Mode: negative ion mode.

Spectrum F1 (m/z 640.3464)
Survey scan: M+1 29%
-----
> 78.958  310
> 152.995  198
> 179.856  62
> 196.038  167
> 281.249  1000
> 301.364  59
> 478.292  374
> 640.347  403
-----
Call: Candidate ion formulas, none certain: C29H55NO12P-, score 0.50. If right, neutral C29H56NO12P, [M-H]-. If C29H55NO12P-: main product ions: 478.292 C23H45NO7P-, 281.249 C18H33O2-, 196.038 C5H11NO5P-, 152.995 C3H6O5P-, 78.958 O3P-. Mass differences fit C6H10O5 to 478.292. Eluted at 9.4 min. Collision energy 40.

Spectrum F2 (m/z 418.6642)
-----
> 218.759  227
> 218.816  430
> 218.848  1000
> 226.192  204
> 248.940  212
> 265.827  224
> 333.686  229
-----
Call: Likely inorganic or metal-containing ion. (p = 0.65). Eluted at 9.3 min. Collision energy 40.

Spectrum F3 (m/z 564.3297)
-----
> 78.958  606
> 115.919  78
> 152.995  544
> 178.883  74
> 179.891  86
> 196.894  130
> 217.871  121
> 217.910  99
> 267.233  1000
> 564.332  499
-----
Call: Likely the lipid LPS 21:1 (C27H52NO9P, [M-H]-). (p = 0.78) The spectrum may be mixed. Eluted at 9.4 min. Collision energy 40.
Annotated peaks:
- 78.958: O3P-
- 152.995: C3H6O5P-
- 267.233: C17H31O2-
- 564.332: precursor

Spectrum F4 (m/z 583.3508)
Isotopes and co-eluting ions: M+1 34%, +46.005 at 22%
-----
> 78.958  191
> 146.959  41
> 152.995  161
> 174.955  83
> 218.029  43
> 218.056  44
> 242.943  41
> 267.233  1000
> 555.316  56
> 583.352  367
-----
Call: Candidate ion formulas, none certain: C30H52N2O7P-, score 0.13. Eluted at 9.4 min. Collision energy 40.

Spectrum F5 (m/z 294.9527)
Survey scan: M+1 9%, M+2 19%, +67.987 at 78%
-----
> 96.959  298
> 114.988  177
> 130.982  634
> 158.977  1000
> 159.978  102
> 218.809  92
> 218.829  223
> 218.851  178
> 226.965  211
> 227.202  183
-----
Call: Likely inorganic or metal-containing ion. (p = 0.80). Eluted at 9.4 min. Collision energy 40.

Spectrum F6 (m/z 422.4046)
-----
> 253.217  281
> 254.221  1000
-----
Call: Tentative composition C28H53O2-. What was isolated is the M+1 isotope of that ion. Eluted at 9.3 min. Collision energy 40.

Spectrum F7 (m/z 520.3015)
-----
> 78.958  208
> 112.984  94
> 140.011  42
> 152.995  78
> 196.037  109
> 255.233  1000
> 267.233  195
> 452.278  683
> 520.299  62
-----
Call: C25H47NO8P-; most likely C25H48NO8P as [M-H]-. No structure assigned. A better scan would help confirm this. (p = 0.91) The spectrum may be mixed. Eluted at 9.3 min. Collision energy 40.
Annotated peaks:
- 78.958: O3P-
- 140.011: C2H7NO4P-
- 152.995: C3H6O5P-
- 196.037: C5H11NO5P-
- 255.233: C16H31O2-
- 267.233: C17H31O2-
- 452.278: C21H43NO7P-
- 520.299: precursor
Structure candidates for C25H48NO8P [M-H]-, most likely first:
- CCCCCCCC=CCCCCCCCC(=O)OCC(O)COP(=O)(O)OCCNC(=O)CC 0.16
- something else 0.84

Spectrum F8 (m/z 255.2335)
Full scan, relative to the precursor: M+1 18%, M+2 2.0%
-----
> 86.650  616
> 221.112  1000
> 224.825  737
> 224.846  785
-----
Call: Composition C16H31O2-; not identified further. Possibly formed in the source. Some main peaks are unassigned, so the spectrum may be mixed. Eluted at 9.2 min. Collision energy 40.

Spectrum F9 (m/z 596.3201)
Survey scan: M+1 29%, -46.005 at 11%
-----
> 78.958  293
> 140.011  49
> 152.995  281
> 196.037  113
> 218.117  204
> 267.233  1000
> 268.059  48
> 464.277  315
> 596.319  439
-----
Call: Tentative composition C27H51NO11P-. Likely class: Glycerophospholipids. (p = 0.81). Eluted at 9.1 min. Collision energy 40.
Annotated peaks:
- 78.958: O3P-
- 140.011: C2H7NO4P-
- 152.995: C3H6O5P-
- 196.037: C5H11NO5P-
- 218.117: C13H16NO2-
- 267.233: C17H31O2-
- 464.277: C22H43NO7P-
- 596.319: precursor

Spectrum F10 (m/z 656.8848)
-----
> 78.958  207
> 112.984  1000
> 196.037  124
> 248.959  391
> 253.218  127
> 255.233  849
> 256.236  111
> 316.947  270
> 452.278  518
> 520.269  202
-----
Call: Likely inorganic or metal-containing ion. A better scan would help confirm this. (p = 0.78) The spectrum may be mixed. Eluted at 9.4 min. Collision energy 40.

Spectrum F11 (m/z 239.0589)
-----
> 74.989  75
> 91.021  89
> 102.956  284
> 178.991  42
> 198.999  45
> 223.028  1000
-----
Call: Candidate ion formulas, none certain: C8H15O6S-, score 0.18. Eluted at 9.4 min. Collision energy 40.

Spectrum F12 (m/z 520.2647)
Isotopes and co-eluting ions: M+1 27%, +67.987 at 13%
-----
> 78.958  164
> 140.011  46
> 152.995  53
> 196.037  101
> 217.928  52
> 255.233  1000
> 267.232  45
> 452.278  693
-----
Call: Likely the lipid LPE 16:0 (C21H44NO7P, [M-H+HCOONa]-). Another ion of the same compound would help confirm this. (p = 0.72). Eluted at 9.4 min. Collision energy 40.
Annotated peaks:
- 78.958: O3P-
- 255.233: C16H31O2-
- 267.232: C17H31O2-
- 452.278: C21H43NO7P-

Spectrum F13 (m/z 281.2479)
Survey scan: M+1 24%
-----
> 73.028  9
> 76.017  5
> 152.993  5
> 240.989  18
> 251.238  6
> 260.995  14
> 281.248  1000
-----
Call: C18H33O2-; most likely C18H34O2 as [M-H]-. No structure assigned. Eluted at 9.4 min. Collision energy 40.

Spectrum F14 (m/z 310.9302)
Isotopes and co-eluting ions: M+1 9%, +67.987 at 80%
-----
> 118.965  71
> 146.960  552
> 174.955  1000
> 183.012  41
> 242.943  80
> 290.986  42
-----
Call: Likely inorganic or metal-containing ion. (p = 0.80). Eluted at 9.4 min. Collision energy 40.

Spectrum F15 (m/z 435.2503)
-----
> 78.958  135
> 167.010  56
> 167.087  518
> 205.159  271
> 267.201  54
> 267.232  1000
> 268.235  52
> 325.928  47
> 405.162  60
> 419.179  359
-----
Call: C21H40O7P-; most likely C21H41O7P as [M-H]-. No structure assigned. Likely class: Glycerophospholipids. (p = 0.85) The spectrum may be mixed. Eluted at 9.4 min. Collision energy 40.
Annotated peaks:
- 78.958: O3P-
- 167.010: C4H8O5P-
- 167.087: C13H11-
- 205.159: C14H21O-
- 267.232: C17H31O2-
Structure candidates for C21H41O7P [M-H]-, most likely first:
- CCCCCCCC=CCCCCCCCC(=O)OCC(O)COP(=O)(O)OC (in silico) 0.14
- something else 0.86

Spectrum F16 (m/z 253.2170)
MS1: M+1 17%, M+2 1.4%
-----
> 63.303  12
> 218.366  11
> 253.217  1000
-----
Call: Tentative composition C16H29O2-. A better scan would help confirm this. Eluted at 9.4 min. Collision energy 40.

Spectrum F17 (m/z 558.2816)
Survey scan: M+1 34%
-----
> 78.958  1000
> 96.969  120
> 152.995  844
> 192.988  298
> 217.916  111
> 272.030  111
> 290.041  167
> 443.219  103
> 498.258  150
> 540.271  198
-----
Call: Likely the lipid LPS 19:1 (C25H48NO9P, [M+Na-2H]-). Another ion of the same compound would help confirm this. (p = 0.82). Eluted at 9.1 min. Collision energy 40.
Annotated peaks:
- 78.958: O3P-
- 96.969: H2O4P-
- 192.988: C3H7NaO6P-
- 498.258: C23H42NNaO7P-
- 540.271: C25H44NNaO8P-

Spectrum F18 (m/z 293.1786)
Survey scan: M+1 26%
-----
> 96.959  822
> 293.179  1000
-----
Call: [M-H]- of C14H30O4S; a weak lead is Myristyl sulfate, CCCCCCCCCCCCCCOS(=O)(=O)O or something close to it. (p = 0.58). Eluted at 9.3 min. Collision energy 40.
Annotated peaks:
- 96.959: HO4S-
- 293.179: precursor
Structure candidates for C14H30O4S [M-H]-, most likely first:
- Myristyl sulfate, CCCCCCCCCCCCCCOS(=O)(=O)O 0.58
- sodium-tetradecyl-sulfate, CCCCC(CC)CCC(CC(C)C)OS(=O)(=O)O 0.23
- something else 0.19

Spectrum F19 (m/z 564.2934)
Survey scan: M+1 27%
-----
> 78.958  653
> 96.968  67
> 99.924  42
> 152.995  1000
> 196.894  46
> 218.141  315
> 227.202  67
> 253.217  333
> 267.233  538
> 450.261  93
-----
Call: Likely the lipid PS 20:1 (C26H48NO10P, [M-H]-). (p = 0.77). Eluted at 9.2 min. Collision energy 40.
Annotated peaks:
- 78.958: O3P-
- 96.968: H2O4P-
- 152.995: C3H6O5P-
- 227.202: C14H27O2-
- 253.217: C16H29O2-
- 267.233: C17H31O2-
- 450.261: C21H41NO7P-

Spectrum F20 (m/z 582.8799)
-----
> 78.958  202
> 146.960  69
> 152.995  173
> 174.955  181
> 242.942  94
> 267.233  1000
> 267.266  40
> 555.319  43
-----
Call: Likely inorganic or metal-containing ion. (p = 0.80) The spectrum may be mixed. Eluted at 9.4 min. Collision energy 40.

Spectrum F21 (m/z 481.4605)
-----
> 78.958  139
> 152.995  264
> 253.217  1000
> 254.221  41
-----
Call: Candidate ion formulas, none certain: C31H61O3-, score 0.62. If right, neutral C31H62O3, [M-H]-. The spectrum may be mixed. Eluted at 9.1 min. Collision energy 40.

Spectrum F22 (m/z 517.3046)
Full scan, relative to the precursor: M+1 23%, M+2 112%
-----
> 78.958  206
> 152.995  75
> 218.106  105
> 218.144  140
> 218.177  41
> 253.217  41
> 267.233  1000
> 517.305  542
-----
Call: Tentative composition C25H46N2O7P-. Another ion of the same compound would help confirm this. (p = 0.70). Eluted at 9.2 min. Collision energy 40.
Annotated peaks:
- 78.958: O3P-
- 152.995: C3H6O5P-
- 253.217: C16H29O2-
- 267.233: C17H31O2-
- 517.305: precursor

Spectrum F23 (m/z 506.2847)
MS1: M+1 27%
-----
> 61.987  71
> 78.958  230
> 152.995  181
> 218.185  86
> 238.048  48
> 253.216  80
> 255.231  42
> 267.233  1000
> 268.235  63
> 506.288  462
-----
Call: C24H45NO8P-; most likely C24H46NO8P as [M-H]-. No structure assigned. (p = 0.81). Eluted at 9.3 min. Collision energy 40.
Annotated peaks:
- 78.958: O3P-
- 152.995: C3H6O5P-
- 238.048: C7H13NO6P-
- 253.216: C16H29O2-
- 255.231: C16H31O2-
- 267.233: C17H31O2-
- 506.288: precursor
Structure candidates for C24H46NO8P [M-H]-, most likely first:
- CCCCCCCC=CCCCCCCCC(=O)OCC(O)COP(=O)(O)OCCNC(C)=O 0.30
- CCCCCCCC=CCCCCCCCC(=O)NCCOP(=O)(O)OCC(O)COC(C)=O 0.03
- something else 0.67

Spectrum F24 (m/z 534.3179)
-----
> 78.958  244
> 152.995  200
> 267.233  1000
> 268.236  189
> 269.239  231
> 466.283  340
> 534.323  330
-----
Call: C26H49NO8P-; most likely C26H50NO8P as [M-H]-. No structure assigned. Likely class: Glycerophospholipids. (p = 0.97) The spectrum may be mixed. Eluted at 9.3 min. Collision energy 40.
Annotated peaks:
- 78.958: O3P-
- 152.995: C3H6O5P-
- 267.233: C17H31O2-
- 534.323: precursor
Structure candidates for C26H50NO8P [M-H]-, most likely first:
- CCCCCCCC=CCCCCCCCC(=O)OCC(O)COP(=O)(O)OCCNC(=O)CCC 0.21
- something else 0.79

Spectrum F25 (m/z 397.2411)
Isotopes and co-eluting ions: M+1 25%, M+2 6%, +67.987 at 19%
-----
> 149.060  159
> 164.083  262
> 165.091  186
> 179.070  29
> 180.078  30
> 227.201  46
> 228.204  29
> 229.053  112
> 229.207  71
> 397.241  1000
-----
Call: C22H37O4S-; most likely C22H38O4S as [M-H]-. No structure assigned. (p = 0.88). Eluted at 9.4 min. Collision energy 40.
Annotated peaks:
- 149.060: C9H9O2-
- 165.091: C10H13O2-
- 179.070: C10H11O3-
- 227.201: C14H27O2-
- 229.053: C10H13O4S-
- 397.241: precursor

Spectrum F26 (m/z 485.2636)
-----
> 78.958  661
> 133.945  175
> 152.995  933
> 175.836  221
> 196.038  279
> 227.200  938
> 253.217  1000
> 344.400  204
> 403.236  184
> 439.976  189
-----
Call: Tentative composition C23H43NaO7P-. Another ion of the same compound would help confirm this. (p = 0.71) The spectrum may be mixed. Eluted at 9.3 min. Collision energy 40.
Annotated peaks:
- 78.958: O3P-
- 227.200: C14H27O2-
- 253.217: C16H29O2-

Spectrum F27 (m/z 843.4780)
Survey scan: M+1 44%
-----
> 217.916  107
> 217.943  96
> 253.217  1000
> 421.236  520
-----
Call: Tentative composition C40H77O14P2-. Another ion of the same compound would help confirm this. (p = 0.85). Eluted at 9.2 min. Collision energy 40.
Annotated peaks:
- 253.217: C16H29O2-

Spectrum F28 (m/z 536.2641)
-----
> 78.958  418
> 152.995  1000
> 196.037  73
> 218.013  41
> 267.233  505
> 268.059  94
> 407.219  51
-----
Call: Likely the lipid PS 18:1 (C24H44NO10P, [M-H]-). (p = 0.87) The spectrum may be mixed. Eluted at 9.2 min. Collision energy 40.
Annotated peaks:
- 78.958: O3P-
- 152.995: C3H6O5P-
- 196.037: C5H11NO5P-
- 267.233: C17H31O2-
- 407.219: C19H36O7P-

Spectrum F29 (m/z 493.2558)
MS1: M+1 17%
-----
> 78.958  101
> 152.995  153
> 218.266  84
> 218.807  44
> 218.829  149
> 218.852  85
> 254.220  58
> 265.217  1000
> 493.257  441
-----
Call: C23H42O9P-; most likely C23H43O9P as [M-H]-. No structure assigned. A better scan would help confirm this. (p = 0.91). Eluted at 9.2 min. Collision energy 40.
Annotated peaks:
- 78.958: O3P-
- 152.995: C3H6O5P-
- 265.217: C17H29O2-
- 493.257: precursor

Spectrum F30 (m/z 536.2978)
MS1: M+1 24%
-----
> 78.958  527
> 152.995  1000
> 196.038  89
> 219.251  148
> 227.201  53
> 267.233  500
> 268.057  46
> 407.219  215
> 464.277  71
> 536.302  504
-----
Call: Likely the lipid LPS 19:1 (C25H48NO9P, [M-H]-). (p = 0.87). Eluted at 9.2 min. Collision energy 40.
Annotated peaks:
- 78.958: O3P-
- 152.995: C3H6O5P-
- 227.201: C14H27O2-
- 267.233: C17H31O2-
- 268.057: C8H15NO7P-
- 407.219: C19H36O7P-
- 464.277: C22H43NO7P-
- 536.302: precursor

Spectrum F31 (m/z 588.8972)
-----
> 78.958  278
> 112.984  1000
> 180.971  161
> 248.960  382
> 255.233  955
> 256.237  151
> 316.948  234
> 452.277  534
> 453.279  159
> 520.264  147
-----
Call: Reads as salt cluster ion (C9H5O14F6Na6-). (p = 0.58) The spectrum may be mixed. Eluted at 9.4 min. Collision energy 40.

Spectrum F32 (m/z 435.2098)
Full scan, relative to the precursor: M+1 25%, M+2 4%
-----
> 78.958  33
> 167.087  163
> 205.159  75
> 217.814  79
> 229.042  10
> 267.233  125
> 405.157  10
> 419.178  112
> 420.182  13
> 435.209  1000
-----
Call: Candidate ion formulas, none certain: C17H31N4O9-, score 0.11. Eluted at 9.3 min. Collision energy 40.

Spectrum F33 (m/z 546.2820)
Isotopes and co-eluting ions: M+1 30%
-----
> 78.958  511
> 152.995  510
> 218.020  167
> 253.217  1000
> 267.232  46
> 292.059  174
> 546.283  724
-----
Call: A weak lead: LPE 18:1, C23H46NO7P, [M-H+HCOONa]-. Another ion of the same compound would help confirm this. (p = 0.50). Eluted at 9.3 min. Collision energy 40.
Annotated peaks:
- 78.958: O3P-
- 253.217: C16H29O2-
- 267.232: C17H31O2-
- 546.283: precursor

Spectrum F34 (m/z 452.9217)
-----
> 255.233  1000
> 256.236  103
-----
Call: Likely inorganic or metal-containing ion. A better scan would help confirm this. (p = 0.78) The spectrum may be mixed. Eluted at 9.2 min. Collision energy 40.

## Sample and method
Species: Edwardsiella tarda
Mass spectrometer: Agilent 6470A
Material: Bacterial cells
Medium: M9 minimal medium
Treatment: exogenous L-arginine
Strain: ATCC 15947
Time: 5 h
Run details: chromatography: Normal phase; Agilent ZORBAX Eclipse Plus C18 (100 x 2.1 mm, 3.5 µm)
Study: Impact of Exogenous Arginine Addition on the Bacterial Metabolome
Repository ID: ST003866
